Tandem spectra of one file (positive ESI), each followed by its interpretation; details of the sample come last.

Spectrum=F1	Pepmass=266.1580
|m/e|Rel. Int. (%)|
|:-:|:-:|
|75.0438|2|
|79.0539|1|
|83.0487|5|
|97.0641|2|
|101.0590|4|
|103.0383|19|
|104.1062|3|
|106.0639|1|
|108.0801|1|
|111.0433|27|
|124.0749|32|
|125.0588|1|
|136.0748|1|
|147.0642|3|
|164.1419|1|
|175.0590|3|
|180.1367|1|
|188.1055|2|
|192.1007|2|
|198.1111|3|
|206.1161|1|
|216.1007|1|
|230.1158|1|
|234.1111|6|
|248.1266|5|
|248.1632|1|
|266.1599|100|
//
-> Low-mass fragments fit 147.0642 C6H11O4+, 124.0749 C7H10NO+, 104.1062 C5H14NO+, 103.0383 C4H7O3+, 101.0590 C5H9O2+, 97.0641 C6H9O+, 83.0487 C5H7O+, 75.0438 C3H7O2+. Candidate ion formulas, none certain: C11H24NO6+, score 0.48. Retention time: 40 s.

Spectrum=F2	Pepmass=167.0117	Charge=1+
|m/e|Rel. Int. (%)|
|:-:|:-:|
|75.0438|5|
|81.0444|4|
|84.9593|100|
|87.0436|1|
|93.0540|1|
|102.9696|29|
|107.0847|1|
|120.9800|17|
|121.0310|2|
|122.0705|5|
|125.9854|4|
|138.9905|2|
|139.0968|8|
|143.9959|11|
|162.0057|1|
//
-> Likely inorganic or metal-containing ion. Confidence 0.80. Retention time: 46 s.

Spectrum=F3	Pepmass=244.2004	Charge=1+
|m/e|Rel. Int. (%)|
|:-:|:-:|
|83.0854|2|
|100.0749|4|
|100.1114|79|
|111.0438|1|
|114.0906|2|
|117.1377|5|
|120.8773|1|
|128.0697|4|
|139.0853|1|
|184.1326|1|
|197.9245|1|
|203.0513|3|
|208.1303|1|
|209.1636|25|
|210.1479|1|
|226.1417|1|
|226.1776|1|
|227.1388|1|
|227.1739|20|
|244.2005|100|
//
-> Tentatively N'-(6-aminohexyl)hexanediamide, NCCCCCCNC(=O)CCCCC(N)=O (C12H25N3O2, [M+H]+). Confidence 0.52. Retention time: 46 s.
Assigned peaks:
- 244.2005 precursor
- 227.1739 C12H23N2O2+ loss of NH3
- 209.1636 C12H21N2O+ loss of H2O + NH3
- 128.0697 C6H10NO2+
- 117.1377 C6H17N2+
- 100.1114 C6H14N+
- 100.0749 C5H10NO+
Candidates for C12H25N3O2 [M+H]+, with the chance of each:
- N'-(6-aminohexyl)hexanediamide, NCCCCCCNC(=O)CCCCC(N)=O, p=52%
- not listed, p=48%

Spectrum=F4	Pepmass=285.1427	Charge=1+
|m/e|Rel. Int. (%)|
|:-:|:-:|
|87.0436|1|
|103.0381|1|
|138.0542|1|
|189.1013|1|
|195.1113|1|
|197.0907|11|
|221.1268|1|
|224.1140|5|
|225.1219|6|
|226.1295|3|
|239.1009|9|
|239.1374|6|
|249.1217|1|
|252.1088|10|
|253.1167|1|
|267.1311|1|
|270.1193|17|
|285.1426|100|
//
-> Likely Palythene, CC=CNC1=C(OC)C(=NCC(=O)O)CC(O)(CO)C1 (C13H20N2O5, [M+H]+). Confidence 0.76. Retention time: 48 s.
Assigned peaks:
- 285.1426 precursor
- 270.1193 C12H18N2O5+•
- 253.1167 C12H17N2O4+ loss of CH4O
- 252.1088 C12H16N2O4+•
- 249.1217 C13H17N2O3+ loss of 2 H2O
- 239.1374 C12H19N2O3+ loss of CH2O2
- 239.1009 C11H15N2O4+ loss of C2H6O
- 226.1295 C11H18N2O3+•
- 225.1219 C11H17N2O3+ (*N=C1CC(O)(CO)CC(NC=CC)=C1OC)
- 224.1140 C11H16N2O3+•
- 197.0907 C9H13N2O3+ loss of C4H8O2
- 195.1113 C10H15N2O2+ loss of C3H6O3
- 138.0542 C7H8NO2+
- 103.0381 C4H7O3+
- 87.0436 C4H7O2+
Candidates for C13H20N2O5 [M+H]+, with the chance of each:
- Palythene, CC=CNC1=C(OC)C(=NCC(=O)O)CC(O)(CO)C1, p=76%
- not listed, p=24%

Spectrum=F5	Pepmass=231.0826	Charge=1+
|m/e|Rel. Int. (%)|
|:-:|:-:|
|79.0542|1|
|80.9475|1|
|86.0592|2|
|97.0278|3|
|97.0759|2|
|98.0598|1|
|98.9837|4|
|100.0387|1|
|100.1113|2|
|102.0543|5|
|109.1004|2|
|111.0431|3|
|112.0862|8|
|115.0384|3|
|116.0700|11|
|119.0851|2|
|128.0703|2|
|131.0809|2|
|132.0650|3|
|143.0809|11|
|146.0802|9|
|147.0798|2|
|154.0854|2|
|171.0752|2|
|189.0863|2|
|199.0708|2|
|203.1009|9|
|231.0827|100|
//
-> Likely inorganic or metal-containing ion. This scan alone may not settle the call. Confidence 0.78. Retention time: 50 s.

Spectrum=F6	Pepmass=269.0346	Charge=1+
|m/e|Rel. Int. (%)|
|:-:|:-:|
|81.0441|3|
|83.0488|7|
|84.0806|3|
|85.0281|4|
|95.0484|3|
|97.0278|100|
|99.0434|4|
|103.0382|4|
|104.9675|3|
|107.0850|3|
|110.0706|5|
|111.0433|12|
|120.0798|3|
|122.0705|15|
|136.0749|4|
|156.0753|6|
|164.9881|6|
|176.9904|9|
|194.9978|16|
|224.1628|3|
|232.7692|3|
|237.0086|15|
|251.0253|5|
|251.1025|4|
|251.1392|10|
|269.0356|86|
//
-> Mass differences fit CH4O to 237.0086. Candidate ion formulas, none certain: C16H10ClO2+, score 0.65; C15H10O3P+, score 0.08. If C16H10ClO2+: assigned ions: 97.0278 C5H5O2+, 85.0281 C4H5O2+. Retention time: 51 s.

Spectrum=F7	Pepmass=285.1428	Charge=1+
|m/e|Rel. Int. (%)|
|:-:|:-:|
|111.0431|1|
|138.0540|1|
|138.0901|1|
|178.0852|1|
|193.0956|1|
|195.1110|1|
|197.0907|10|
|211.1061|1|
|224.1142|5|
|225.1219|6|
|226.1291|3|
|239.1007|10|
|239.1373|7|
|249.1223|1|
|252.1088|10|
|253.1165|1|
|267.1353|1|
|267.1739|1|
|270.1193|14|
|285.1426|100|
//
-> Likely Palythene, CC=CNC1=C(OC)C(=NCC(=O)O)CC(O)(CO)C1 (C13H20N2O5, [M+H]+). Confidence 0.76. Retention time: 55 s.
Assigned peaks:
- 285.1426 precursor
- 270.1193 C12H18N2O5+•
- 253.1165 C12H17N2O4+ loss of CH4O
- 252.1088 C12H16N2O4+•
- 249.1223 C13H17N2O3+ loss of 2 H2O
- 239.1373 C12H19N2O3+ loss of CH2O2
- 239.1007 C11H15N2O4+ loss of C2H6O
- 226.1291 C11H18N2O3+•
- 225.1219 C11H17N2O3+ (*N=C1CC(O)(CO)CC(NC=CC)=C1OC)
- 224.1142 C11H16N2O3+•
- 197.0907 C9H13N2O3+ loss of C4H8O2
- 195.1110 C10H15N2O2+ loss of C3H6O3
- 193.0956 C10H13N2O2+ loss of C3H8O3
- 178.0852 C10H12NO2+
- 138.0901 C8H12NO+
- 138.0540 C7H8NO2+
- 111.0431 C6H7O2+
Candidates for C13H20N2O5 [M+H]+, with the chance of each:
- Palythene, CC=CNC1=C(OC)C(=NCC(=O)O)CC(O)(CO)C1, p=76%
- not listed, p=24%

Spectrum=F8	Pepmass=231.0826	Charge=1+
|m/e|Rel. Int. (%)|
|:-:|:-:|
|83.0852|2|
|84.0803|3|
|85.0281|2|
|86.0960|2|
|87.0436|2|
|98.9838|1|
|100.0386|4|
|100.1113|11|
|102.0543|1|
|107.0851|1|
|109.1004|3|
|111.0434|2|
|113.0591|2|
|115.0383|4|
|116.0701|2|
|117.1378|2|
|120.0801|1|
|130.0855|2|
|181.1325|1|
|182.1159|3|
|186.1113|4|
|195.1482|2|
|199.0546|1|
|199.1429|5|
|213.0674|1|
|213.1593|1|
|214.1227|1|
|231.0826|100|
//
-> Likely inorganic or metal-containing ion. This scan alone may not settle the call. Confidence 0.78. Retention time: 56 s.

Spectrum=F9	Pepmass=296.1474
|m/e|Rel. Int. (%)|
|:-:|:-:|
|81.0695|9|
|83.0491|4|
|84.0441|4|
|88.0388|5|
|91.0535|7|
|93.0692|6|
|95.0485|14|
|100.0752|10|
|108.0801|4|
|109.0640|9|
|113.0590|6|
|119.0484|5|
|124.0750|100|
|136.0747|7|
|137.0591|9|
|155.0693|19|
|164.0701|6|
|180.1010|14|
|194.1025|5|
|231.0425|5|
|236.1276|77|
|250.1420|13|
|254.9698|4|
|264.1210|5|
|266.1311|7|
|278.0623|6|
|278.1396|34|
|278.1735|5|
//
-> Mass differences fit CH2O2 to 250.1420, C2H4O2 to 236.1276. Low-mass fragments fit 155.0693 C8H11O3+, 137.0591 C8H9O2+, 136.0747 C8H10NO+, 124.0750 C7H10NO+, 113.0590 C6H9O2+, 109.0640 C7H9O+, 100.0752 C5H10NO+, 95.0485 C6H7O+, 93.0692 C7H9+, 91.0535 C7H7+, 81.0695 C6H9+. Retention time: 57 s.

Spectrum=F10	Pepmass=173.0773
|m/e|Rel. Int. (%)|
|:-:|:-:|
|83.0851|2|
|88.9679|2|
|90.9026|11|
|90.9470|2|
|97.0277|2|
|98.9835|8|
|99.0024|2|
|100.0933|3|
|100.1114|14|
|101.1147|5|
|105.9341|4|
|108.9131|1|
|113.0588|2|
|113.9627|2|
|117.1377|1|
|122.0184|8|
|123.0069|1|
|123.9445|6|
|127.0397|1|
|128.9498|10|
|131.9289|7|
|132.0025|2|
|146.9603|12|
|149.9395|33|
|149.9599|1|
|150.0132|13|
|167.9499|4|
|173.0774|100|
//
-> Tentative composition C6H14NaO4+. Another ion of the same compound would help confirm this. Retention time: 57 s.

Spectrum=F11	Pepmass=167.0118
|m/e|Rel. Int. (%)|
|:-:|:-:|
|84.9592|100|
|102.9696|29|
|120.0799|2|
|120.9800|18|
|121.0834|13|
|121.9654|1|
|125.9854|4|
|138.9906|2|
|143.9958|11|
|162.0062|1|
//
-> Likely inorganic or metal-containing ion. Confidence 0.80. Retention time: 65 s.

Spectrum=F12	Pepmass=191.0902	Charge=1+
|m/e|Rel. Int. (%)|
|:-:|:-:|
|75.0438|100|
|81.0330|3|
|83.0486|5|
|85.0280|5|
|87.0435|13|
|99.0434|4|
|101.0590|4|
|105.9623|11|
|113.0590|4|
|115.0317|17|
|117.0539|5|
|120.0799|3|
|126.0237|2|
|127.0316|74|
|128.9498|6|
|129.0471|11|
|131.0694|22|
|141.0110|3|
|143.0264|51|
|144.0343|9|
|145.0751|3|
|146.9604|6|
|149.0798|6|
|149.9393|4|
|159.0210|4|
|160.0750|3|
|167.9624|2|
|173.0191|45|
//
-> Tentative composition C8H15O5+. Retention time: 66 s.

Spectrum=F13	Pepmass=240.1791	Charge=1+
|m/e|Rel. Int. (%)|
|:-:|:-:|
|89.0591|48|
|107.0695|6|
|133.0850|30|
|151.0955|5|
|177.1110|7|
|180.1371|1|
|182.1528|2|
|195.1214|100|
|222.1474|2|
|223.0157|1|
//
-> Likely 3,6,9,12-Tetraoxatetradecan-1-ol, CCOCCOCCOCCOCCO (C10H22O5, [M+NH4]+). Confidence 0.73. Retention time: 69 s.
Assigned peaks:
- 195.1214 C8H19O5+ loss of C2H7N
- 177.1110 C8H17O4+ loss of C2H9NO
- 151.0955 C6H15O4+ (*OCCOCCOCCO)
- 107.0695 C4H11O3+ (*OCCOCCO)
- 89.0591 C4H9O2+
Candidates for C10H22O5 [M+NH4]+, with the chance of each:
- 3,6,9,12-Tetraoxatetradecan-1-ol, CCOCCOCCOCCOCCO, p=73%
- not listed, p=27%

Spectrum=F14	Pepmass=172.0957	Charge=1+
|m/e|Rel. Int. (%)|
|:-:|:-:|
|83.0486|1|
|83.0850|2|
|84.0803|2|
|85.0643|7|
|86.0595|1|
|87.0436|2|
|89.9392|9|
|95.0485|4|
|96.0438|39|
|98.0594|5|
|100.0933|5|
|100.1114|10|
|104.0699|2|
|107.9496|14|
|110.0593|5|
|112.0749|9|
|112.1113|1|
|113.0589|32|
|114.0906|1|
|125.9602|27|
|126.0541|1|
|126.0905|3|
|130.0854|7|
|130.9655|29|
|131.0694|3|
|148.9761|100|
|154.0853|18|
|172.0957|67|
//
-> Tentative composition C8H14NO3+. Some main peaks are unassigned, so the spectrum may be mixed. Retention time: 72 s.

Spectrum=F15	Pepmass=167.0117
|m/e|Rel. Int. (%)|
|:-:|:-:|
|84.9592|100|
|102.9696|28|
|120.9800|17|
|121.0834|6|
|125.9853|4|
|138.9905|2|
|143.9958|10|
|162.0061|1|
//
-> Likely inorganic or metal-containing ion. Confidence 0.80. Retention time: 72 s.

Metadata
Source given for the study: environmental samples
Acquired on: Q Exactive
Setting: BEAST 2018 mesocosm experiment
Material: seawater dissolved organic matter
Extract: PPL solid-phase extraction
Bloom: 3
Title: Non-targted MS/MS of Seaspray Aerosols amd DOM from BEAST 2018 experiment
Keywords: DOM, Seaspray, Aerosol
Repository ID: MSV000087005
